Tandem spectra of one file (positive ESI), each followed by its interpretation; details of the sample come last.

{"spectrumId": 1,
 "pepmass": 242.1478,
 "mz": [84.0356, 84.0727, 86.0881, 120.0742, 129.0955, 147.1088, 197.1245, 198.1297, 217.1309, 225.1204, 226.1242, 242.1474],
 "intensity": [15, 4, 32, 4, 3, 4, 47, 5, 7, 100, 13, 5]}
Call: Tentative composition C11H20N3O3+. A better scan would help confirm this. Much of the strong signal is not assigned to this ion. RT = 1.1 min

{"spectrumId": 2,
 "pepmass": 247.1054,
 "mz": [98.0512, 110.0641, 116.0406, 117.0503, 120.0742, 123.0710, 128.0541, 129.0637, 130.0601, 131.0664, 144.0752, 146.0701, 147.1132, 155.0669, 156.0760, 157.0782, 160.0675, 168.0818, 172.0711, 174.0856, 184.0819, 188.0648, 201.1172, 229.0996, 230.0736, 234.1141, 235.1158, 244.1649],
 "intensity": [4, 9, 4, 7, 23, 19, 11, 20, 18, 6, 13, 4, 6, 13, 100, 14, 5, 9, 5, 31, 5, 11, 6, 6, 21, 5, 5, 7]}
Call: Tentative formulas, best first: C11H14F3N2O+ (score 0.08, explains 61%). RT = 1.3 min

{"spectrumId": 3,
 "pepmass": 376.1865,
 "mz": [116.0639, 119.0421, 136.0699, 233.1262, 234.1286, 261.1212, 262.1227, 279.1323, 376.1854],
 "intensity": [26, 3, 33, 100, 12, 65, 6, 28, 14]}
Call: [M+H]+ of C19H25N3O5; probably Pro-Tyr-Pro, O=C(NC(Cc1ccc(O)cc1)C(=O)N1CCCC1C(=O)O)C1CCCN1 or a near isomer. Estimated probability 0.71. RT = 1.1 min.
Structure candidates for C19H25N3O5 [M+H]+, most likely first: 0.71 Pro-Tyr-Pro, O=C(NC(Cc1ccc(O)cc1)C(=O)N1CCCC1C(=O)O)C1CCCN1; 0.29 something else
Peaks: 376.1854 precursor; 279.1323 C14H19N2O4+; 261.1212 C14H17N2O3+; 233.1262 C13H17N2O2+

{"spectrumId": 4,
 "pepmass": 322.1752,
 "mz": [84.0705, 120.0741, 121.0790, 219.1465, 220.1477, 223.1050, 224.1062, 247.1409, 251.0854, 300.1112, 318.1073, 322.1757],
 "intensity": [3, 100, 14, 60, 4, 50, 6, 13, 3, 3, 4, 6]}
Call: Tentative composition C16H24N3O4+. A better scan would help confirm this. Much of the strong signal is not assigned to this ion. RT = 1.2 min

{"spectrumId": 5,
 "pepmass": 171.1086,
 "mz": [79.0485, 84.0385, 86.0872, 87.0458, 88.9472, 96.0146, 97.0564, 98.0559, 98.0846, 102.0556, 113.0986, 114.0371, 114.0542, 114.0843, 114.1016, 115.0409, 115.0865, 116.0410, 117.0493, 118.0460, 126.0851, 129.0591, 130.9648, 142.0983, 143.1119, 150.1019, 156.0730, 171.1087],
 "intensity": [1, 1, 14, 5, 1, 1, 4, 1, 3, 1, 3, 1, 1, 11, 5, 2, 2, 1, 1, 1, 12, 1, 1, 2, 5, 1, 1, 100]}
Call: Low-mass fragments fit 114.1016 C5H12N3+. RT = 1.0 min

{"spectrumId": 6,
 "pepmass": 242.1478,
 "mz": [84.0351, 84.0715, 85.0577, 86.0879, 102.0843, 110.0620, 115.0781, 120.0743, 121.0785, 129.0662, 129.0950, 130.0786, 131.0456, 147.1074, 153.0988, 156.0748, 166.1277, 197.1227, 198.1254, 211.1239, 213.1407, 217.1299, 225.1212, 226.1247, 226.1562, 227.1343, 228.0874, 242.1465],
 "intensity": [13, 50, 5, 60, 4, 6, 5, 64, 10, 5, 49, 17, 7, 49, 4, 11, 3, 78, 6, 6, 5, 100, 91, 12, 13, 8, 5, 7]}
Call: Tentative composition C11H20N3O3+. A better scan would help confirm this. Much of the strong signal is not assigned to this ion. RT = 1.0 min

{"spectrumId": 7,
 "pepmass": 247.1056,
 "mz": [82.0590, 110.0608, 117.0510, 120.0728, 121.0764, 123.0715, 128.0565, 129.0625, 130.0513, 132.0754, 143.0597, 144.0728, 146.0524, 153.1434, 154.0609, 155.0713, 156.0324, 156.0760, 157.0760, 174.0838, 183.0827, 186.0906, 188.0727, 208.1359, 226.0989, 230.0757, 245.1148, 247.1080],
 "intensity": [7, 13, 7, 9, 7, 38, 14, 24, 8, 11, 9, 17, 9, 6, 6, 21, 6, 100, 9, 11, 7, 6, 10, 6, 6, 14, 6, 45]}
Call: Ion formula C13H15N2O3+; adduct and structure open. A better scan would help confirm this. Much of the strong signal is not assigned to this ion. RT = 1.3 min

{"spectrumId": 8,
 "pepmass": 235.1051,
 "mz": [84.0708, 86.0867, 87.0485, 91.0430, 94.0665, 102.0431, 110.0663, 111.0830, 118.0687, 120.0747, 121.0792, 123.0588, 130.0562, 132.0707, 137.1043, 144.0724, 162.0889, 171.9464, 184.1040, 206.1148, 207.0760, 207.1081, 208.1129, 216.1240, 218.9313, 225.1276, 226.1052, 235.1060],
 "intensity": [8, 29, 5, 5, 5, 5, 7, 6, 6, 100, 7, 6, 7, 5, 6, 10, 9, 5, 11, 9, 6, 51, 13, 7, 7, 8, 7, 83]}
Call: Tentative composition C10H16N2NaO3+. Another ion of the same compound would help confirm this. RT = 1.0 min

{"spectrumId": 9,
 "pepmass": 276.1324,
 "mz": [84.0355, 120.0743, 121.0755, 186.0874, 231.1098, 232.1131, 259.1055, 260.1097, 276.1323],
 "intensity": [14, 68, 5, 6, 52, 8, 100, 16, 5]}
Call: Tentative composition C14H18N3O3+. A better scan would help confirm this. Much of the strong signal is not assigned to this ion. RT = 1.2 min

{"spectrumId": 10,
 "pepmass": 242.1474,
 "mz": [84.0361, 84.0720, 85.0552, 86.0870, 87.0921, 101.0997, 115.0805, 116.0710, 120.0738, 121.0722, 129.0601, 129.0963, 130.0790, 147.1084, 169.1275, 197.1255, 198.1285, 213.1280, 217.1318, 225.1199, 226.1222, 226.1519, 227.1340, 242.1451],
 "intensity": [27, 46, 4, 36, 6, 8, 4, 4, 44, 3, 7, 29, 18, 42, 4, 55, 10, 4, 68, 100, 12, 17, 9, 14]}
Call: Neutral losses: NH3 to 225.1199, CH3NO to 197.1255. RT = 1.0 min

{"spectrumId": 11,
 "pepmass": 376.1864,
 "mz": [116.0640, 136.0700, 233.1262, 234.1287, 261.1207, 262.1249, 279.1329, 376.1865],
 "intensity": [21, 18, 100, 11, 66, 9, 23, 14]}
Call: [M+H]+ of C19H25N3O5; probably Pro-Tyr-Pro, O=C(NC(Cc1ccc(O)cc1)C(=O)N1CCCC1C(=O)O)C1CCCN1 or a near isomer. Estimated probability 0.72. RT = 1.1 min.
Structure candidates for C19H25N3O5 [M+H]+, most likely first: 0.72 Pro-Tyr-Pro, O=C(NC(Cc1ccc(O)cc1)C(=O)N1CCCC1C(=O)O)C1CCCN1; 0.28 something else
Peaks: 376.1865 precursor; 279.1329 C14H19N2O4+; 261.1207 C14H17N2O3+; 233.1262 C13H17N2O2+; 136.0700 C3H10N3O3+

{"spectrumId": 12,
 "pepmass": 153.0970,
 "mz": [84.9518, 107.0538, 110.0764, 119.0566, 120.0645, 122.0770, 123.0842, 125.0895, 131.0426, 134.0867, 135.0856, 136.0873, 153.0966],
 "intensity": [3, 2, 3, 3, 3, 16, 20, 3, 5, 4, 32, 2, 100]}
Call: Neutral losses: H2O to 135.0856. RT = 1.2 min

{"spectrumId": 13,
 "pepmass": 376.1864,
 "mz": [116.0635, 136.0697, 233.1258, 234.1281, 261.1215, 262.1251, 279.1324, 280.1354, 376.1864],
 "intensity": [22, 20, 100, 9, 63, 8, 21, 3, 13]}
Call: [M+H]+ of C19H25N3O5; probably Pro-Tyr-Pro, O=C(NC(Cc1ccc(O)cc1)C(=O)N1CCCC1C(=O)O)C1CCCN1 or a near isomer. Estimated probability 0.72. RT = 1.1 min.
Structure candidates for C19H25N3O5 [M+H]+, most likely first: 0.72 Pro-Tyr-Pro, O=C(NC(Cc1ccc(O)cc1)C(=O)N1CCCC1C(=O)O)C1CCCN1; 0.28 something else
Peaks: 376.1864 precursor; 279.1324 C14H19N2O4+; 261.1215 C14H17N2O3+

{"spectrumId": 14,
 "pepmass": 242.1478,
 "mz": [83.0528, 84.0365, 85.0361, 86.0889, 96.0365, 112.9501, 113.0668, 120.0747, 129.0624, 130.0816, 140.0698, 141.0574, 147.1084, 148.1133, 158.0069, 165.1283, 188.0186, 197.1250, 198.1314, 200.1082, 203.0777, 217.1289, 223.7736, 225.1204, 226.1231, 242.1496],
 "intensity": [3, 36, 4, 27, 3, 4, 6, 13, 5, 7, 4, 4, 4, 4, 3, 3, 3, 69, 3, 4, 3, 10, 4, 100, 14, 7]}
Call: Tentative composition C11H20N3O3+. A better scan would help confirm this. Much of the strong signal is not assigned to this ion. RT = 1.1 min

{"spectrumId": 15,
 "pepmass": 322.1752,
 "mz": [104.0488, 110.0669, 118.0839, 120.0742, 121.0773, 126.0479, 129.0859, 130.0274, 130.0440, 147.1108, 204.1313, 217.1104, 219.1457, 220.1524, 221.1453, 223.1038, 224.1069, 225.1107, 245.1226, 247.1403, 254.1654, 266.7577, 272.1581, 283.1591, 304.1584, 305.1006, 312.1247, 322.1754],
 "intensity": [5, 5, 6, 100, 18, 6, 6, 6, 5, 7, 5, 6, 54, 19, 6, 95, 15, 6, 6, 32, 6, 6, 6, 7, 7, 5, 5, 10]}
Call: Ion formula C16H24N3O4+; adduct and structure open. A better scan would help confirm this. Much of the strong signal is not assigned to this ion. RT = 1.2 min

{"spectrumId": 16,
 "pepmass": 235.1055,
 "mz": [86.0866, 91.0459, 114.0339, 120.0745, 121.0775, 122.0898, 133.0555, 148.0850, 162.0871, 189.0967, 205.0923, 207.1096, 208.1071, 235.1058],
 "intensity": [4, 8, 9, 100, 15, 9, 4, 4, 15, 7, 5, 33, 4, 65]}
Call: Ion formula C12H15N2O3+; adduct and structure open. A better scan would help confirm this. Much of the strong signal is not assigned to this ion. RT = 1.0 min

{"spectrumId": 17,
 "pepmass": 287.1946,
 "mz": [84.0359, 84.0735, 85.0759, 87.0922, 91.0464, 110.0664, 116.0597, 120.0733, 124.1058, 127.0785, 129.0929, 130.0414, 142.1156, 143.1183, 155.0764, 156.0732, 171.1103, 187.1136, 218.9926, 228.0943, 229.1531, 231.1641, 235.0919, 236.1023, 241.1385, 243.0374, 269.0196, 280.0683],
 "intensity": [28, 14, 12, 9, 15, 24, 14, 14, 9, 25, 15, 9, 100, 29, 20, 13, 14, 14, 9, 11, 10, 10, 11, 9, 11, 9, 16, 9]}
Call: Low-mass fragments fit 87.0922 C4H11N2+, 85.0759 C4H9N2+. RT = 1.3 min

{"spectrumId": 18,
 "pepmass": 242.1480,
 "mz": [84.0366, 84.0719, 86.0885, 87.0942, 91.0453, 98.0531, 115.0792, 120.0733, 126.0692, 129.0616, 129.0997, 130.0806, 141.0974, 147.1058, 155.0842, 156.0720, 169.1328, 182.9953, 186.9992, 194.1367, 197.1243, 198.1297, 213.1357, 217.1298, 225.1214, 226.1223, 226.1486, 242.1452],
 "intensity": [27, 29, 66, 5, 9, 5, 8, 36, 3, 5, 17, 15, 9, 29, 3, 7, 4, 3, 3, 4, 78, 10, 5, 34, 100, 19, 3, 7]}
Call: Tentative composition C11H20N3O3+. A better scan would help confirm this. Much of the strong signal is not assigned to this ion. RT = 1.1 min

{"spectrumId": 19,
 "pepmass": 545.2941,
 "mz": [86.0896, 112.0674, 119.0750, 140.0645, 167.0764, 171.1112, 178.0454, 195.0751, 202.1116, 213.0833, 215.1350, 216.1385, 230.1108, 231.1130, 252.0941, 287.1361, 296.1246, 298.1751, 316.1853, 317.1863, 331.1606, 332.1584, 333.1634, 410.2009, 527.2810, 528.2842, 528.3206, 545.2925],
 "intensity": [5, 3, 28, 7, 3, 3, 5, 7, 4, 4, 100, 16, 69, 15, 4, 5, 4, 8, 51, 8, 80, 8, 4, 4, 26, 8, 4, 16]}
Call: Ion C23H41N6O9+, likely [M+H]+ of C23H40N6O9; structure open. Class: Carboxylic acids and derivatives. A better scan would help confirm this. Estimated probability 0.93. RT = 1.0 min.
Structure candidates for C23H40N6O9 [M+H]+, most likely first: 0.17 CC(C)C(NC(=O)C1CCCN1C(=O)C(NC(=O)C(CCC(N)=O)NC(=O)C(N)C(C)O)C(C)O)C(=O)O (in silico); 0.83 something else
Peaks: 545.2925 precursor; 527.2810 C23H39N6O8+; 410.2009 C18H28N5O6+; 331.1606 C13H23N4O6+; 316.1853 C14H26N3O5+; 298.1751 C14H24N3O4+; 230.1108 C7H14N6O3+•; 213.0833 C4H13N4O6+; 195.0751 C9H11N2O3+; 178.0454 C4H8N3O5+

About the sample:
Source given for the study: Homo sapiens
Mass spectrometer: maXis
Sample: strain: Escherichia coli MS 119-7; extract: SPE, 100% methanol elution; method: C18 reverse phase, positive ESI, maXis Impact HD; setting: aerobic; medium: tryptic soy broth; material: culture supernatant
Dataset: HMP cultures full set
